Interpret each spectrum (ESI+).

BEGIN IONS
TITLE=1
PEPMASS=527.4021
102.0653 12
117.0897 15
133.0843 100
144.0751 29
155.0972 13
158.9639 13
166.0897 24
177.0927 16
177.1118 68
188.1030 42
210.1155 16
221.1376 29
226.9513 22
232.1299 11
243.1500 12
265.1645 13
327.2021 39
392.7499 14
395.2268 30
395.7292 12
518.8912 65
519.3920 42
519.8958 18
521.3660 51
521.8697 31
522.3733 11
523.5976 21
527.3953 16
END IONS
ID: No confident match or formula. It comes off at 14.5 min.

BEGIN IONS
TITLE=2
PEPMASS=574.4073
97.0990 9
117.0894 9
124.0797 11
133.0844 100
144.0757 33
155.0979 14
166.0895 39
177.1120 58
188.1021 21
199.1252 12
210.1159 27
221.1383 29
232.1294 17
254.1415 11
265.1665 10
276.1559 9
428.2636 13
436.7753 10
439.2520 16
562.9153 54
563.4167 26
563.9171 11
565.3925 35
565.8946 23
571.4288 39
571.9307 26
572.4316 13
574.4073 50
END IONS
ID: Small ions: 97.0990 C7H13+. It comes off at 14.4 min.

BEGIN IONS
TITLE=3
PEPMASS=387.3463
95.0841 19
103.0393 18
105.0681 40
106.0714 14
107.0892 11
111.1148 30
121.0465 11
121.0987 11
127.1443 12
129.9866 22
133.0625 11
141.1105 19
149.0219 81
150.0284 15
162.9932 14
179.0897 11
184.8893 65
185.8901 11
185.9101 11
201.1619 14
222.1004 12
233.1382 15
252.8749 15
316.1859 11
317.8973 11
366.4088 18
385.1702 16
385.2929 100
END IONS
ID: Tentative composition C23H47O4+. This scan alone may not settle the call. Some main peaks are unassigned, so the spectrum may be mixed. It comes off at 14.6 min.

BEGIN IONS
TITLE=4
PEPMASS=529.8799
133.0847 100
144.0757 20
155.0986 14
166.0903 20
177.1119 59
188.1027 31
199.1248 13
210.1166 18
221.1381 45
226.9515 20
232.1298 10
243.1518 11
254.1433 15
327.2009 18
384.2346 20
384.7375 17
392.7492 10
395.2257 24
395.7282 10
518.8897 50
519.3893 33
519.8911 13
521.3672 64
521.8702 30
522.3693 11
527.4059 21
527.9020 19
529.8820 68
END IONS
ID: No annotation. It comes off at 14.5 min.

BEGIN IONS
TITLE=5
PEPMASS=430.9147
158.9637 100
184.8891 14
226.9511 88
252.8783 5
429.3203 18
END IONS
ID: Likely inorganic or metal-containing ion. Estimated probability 0.80. It comes off at 14.7 min.

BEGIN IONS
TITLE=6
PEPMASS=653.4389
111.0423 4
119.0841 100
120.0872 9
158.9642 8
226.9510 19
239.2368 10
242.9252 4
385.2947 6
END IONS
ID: Tentative composition C40H61O7+. This ion alone may not settle the call. Estimated probability 0.77. It comes off at 15.0 min.
Peak formulas, by exact mass: 111.0423 C6H7O2+; 119.0841 C9H11+; 239.2368 C16H31O+; 385.2947 C22H41O5+

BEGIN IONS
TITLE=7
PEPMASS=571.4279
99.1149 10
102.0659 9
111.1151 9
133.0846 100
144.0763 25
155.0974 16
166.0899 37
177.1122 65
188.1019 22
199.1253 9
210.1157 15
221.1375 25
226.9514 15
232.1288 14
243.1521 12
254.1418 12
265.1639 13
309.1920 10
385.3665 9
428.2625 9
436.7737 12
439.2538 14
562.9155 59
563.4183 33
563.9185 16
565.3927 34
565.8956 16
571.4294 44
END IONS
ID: Small ions: 111.1151 C8H15+, 99.1149 C7H15+. It comes off at 14.4 min.

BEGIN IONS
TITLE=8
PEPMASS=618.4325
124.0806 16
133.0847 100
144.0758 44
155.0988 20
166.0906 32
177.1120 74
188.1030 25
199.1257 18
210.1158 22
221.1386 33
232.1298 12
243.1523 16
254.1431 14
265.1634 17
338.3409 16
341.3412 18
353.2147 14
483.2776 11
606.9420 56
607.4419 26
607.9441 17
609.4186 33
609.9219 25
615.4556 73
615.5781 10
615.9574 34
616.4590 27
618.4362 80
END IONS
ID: No confident match or formula. It comes off at 14.4 min.

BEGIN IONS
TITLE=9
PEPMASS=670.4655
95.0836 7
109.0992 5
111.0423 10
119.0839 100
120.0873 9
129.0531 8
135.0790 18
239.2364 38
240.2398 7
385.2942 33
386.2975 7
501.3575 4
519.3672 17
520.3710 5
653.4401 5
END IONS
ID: Tentative composition C40H64NO7+. Estimated probability 0.70. It comes off at 15.0 min.
Peak formulas, by exact mass: 95.0836 C7H11+; 109.0992 C8H13+; 111.0423 C6H7O2+; 119.0839 C9H11+; 129.0531 C6H9O3+; 135.0790 C9H11O+; 239.2364 C16H31O+; 501.3575 C31H49O5+; 519.3672 C31H51O6+; 653.4401 C40H61O7+ loss of NH3

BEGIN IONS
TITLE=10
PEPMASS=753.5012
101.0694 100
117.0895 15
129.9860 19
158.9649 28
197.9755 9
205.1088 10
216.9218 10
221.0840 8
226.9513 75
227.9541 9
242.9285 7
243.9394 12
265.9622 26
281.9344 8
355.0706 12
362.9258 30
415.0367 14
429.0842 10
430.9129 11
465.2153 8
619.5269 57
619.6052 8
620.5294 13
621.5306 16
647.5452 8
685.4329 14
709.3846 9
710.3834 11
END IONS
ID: Neutral losses: C5H8 to 685.4329. Small ions: 101.0694 C4H9N2O+. It comes off at 15.0 min.

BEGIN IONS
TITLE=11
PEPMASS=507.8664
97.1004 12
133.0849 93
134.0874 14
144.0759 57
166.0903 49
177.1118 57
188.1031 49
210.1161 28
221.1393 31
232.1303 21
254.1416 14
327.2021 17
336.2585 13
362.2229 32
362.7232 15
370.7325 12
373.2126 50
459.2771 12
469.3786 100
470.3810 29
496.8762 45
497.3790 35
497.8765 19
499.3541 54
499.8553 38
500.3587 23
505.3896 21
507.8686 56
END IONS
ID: Small ions: 97.1004 C7H13+. It comes off at 14.5 min.

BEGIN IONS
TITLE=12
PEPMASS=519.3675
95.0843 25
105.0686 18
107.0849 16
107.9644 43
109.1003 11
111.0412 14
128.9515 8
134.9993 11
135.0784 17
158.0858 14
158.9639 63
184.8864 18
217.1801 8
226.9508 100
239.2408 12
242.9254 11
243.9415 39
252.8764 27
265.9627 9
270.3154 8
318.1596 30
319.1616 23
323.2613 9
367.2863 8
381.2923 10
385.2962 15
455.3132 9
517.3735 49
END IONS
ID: No annotation. It comes off at 15.0 min.

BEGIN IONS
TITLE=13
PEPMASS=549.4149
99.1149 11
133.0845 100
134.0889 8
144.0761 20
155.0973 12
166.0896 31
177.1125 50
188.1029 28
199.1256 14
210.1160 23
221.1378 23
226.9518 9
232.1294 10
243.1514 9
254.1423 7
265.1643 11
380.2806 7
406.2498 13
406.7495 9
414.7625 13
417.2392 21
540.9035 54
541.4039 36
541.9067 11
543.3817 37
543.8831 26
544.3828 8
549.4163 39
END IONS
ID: Small ions: 99.1149 C7H15+. It comes off at 14.4 min.

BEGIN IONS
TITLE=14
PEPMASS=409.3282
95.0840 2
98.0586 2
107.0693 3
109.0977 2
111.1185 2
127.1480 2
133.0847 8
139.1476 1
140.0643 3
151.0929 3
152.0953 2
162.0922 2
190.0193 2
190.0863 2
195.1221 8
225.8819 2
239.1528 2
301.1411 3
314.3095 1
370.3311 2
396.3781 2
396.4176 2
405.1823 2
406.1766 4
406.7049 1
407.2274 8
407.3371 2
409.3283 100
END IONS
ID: Tentative composition C23H46NaO4+. This ion alone may not settle the call. It comes off at 14.5 min.

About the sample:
Sample origin: Xenorhabdus
Mass spectrometer: impact
Preparation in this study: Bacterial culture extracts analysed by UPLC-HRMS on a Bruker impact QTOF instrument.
Title: Xenorhabdus Photorhabdus GoetheUni
